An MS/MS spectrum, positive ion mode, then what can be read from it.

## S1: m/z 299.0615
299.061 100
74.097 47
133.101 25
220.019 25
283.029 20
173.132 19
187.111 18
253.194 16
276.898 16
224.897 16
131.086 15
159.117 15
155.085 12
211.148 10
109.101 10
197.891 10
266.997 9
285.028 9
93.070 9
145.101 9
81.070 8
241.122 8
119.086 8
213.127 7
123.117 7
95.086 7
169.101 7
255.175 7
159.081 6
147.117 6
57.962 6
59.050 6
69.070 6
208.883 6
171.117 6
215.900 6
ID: By mass alone: 95.086 C7H11+, 93.070 C7H9+, 81.070 C6H9+, 74.097 C4H12N+, 69.070 C5H9+. Ranked ion formulas (unconfirmed): C13H16ClN2O2S+ (52% of fragment height). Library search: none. RT 0.6 min.

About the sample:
Source given for the study: environmental samples
MS platform: Q Exactive HF
Preparation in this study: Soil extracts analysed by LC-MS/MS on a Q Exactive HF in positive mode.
Setting: forest
Material: forest soil
Method: positive mode LC-MS/MS, Q Exactive HF
Project: Tuebingen Forest Soil Meta-Metabolome
